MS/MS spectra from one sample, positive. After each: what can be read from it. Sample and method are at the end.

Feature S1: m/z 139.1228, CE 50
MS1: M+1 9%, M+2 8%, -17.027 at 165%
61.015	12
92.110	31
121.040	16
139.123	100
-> Ion formula C8H15N2+; adduct and structure open. This scan alone may not settle the call. tR 4.1 min.

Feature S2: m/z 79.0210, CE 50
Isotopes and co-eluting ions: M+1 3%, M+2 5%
42.034	3
61.011	10	C2H5S+ (H2O lost)
62.018	2
62.990	1	CH3OS+ (CH4 lost)
63.998	18
79.021	100	precursor
-> Likely Dimethyl sulfoxide, C[S+](C)[O-] (C2H6OS, [M+H]+). tR 4.1 min.
Structure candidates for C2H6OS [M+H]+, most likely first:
  Dimethyl sulfoxide, C[S+](C)[O-] (0.89)
  none of these (0.11)

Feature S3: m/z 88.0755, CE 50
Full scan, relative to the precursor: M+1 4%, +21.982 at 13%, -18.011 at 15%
43.018	17	C2H3O+ (C2H7N lost)
58.746	11
70.065	32	C4H8N+ (H2O lost)
76.491	13
88.076	100	precursor
-> C4H10NO+; most likely C4H9NO as [M+H]+. No structure assigned. tR 4.1 min.
Structure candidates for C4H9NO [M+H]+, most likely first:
  Dimethylacetamide, CC(=O)N(C)C (0.24)
  3-aminobutan-2-one, CC(=O)C(C)N (0.07)
  pyrrolidin-3-ol, OC1CCNC1 (0.04)
  2-(1-Aziridinyl)ethanol, OCCN1CC1 (0.03)
  none of these (0.62)

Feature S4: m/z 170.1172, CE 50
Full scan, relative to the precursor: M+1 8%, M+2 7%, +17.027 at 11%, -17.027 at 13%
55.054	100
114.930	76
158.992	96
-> Ion formula C9H16NO2+; adduct and structure open. Some main peaks are unassigned, so the spectrum may be mixed. tR 4.1 min.

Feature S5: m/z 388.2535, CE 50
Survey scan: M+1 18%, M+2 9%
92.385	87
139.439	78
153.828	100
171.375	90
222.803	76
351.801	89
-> Best ion formula, uncertain: C16H38NO9+. This scan alone may not settle the call. Some main peaks are unassigned, so the spectrum may be mixed. tR 4.1 min.

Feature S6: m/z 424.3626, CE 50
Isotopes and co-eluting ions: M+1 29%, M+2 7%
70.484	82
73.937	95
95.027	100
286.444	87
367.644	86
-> Best ion formula, uncertain: C22H50NO6+. This scan alone may not settle the call. Some main peaks are unassigned, so the spectrum may be mixed. tR 4.1 min.

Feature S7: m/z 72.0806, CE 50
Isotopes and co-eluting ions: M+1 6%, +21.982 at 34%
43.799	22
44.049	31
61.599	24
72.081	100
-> Ion formula C4H10N+; adduct and structure open. This scan alone may not settle the call. tR 4.1 min.

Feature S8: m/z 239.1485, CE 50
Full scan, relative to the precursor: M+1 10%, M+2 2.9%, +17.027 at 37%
86.281	20
88.894	19
89.060	100	C4H9O2+
-> Ion formula C10H23O6+; adduct and structure open. This scan alone may not settle the call. tR 4.1 min.
Structure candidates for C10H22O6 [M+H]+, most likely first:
  pentaethylene glycol, OCCOCCOCCOCCOCCO (0.47)
  none of these (0.53)

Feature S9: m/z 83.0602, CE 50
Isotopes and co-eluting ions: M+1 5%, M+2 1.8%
42.034	100	C2H4N+ (C2H3N lost)
83.060	17	precursor
-> Ion formula C4H7N2+; adduct and structure open. This scan alone may not settle the call. tR 4.1 min.

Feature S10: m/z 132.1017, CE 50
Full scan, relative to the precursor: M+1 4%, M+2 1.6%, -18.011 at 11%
44.050	10	C2H6N+ (C4H8O2 lost)
69.070	9	C5H9+ (CH5NO2 lost)
86.096	100	C5H12N+ (CH2O2 lost)
88.861	6
132.102	14	precursor
-> Likely Leucine, CC(C)CC(N)C(=O)O or a close isomer (C6H13NO2, [M+H]+). tR 4.1 min.
Structure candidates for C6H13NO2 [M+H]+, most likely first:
  Leucine, CC(C)CC(N)C(=O)O (0.82)
  none of these (0.18)

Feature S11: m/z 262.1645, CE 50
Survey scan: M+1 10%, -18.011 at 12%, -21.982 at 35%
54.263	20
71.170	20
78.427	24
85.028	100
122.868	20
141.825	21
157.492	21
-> Best ion formula, uncertain: C12H24NO5+. Some main peaks are unassigned, so the spectrum may be mixed. tR 4.1 min.

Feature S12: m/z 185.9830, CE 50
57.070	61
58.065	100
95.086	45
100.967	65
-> Likely inorganic or metal-containing ion. This scan alone may not settle the call. The spectrum may be mixed. tR 4.1 min.

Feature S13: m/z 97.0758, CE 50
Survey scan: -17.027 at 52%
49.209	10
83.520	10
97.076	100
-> Ion formula C5H9N2+; adduct and structure open. This scan alone may not settle the call. tR 4.1 min.

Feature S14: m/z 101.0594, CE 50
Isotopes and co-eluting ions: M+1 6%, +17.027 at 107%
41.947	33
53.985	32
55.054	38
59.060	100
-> C5H9O2+; most likely C5H8O2 as [M+H]+. No structure assigned. Some main peaks are unassigned, so the spectrum may be mixed. tR 4.1 min.

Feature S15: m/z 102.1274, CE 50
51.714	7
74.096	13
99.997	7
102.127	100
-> Ion formula C6H16N+; adduct and structure open. This scan alone may not settle the call. tR 4.1 min.

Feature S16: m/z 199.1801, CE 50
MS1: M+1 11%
52.210	22
72.044	24	C3H6NO+
74.097	100	C4H12N+
94.253	28
94.722	38
-> C11H23N2O+; most likely C11H22N2O as [M+H]+. No structure assigned. Likely class: Organic carbonic acids and derivatives. This scan alone may not settle the call. tR 4.1 min.
Structure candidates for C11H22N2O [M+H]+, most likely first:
  3-cyclohexyl-1,1-diethylurea, CCN(CC)C(=O)NC1CCCCC1 (0.18)
  none of these (0.82)

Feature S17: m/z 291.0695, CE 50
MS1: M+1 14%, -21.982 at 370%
69.368	23
115.148	23
159.028	100	C5H4N4NaO+
256.008	28
-> Best ion formula, uncertain: C10H12N4NaO5+. tR 4.1 min.
Structure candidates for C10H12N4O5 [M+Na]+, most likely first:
  Inosine, O=c1nc[nH]c2c1ncn2C1OC(CO)C(O)C1O (0.43)
  none of these (0.57)

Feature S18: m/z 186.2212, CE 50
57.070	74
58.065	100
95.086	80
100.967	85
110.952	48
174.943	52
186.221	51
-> Ion formula C12H28N+; adduct and structure open. The spectrum may be mixed. tR 4.1 min.

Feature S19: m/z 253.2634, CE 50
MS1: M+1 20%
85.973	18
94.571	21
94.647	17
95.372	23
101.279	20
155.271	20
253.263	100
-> Best ion formula, uncertain: C16H33N2+. This scan alone may not settle the call. Some main peaks are unassigned, so the spectrum may be mixed. tR 4.1 min.

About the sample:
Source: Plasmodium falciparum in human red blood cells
Mass spectrometer: Thermo Orbitrap Exploris 240
Sample: material: red blood cells; strain: PfD7-GFP; time: 12 h; treatment: vehicle (DMSO); health: infected; chromatography: HILIC; Atlantis Premier BEH Z-HILIC (100 x 2.1mm, 1.7um)
Title: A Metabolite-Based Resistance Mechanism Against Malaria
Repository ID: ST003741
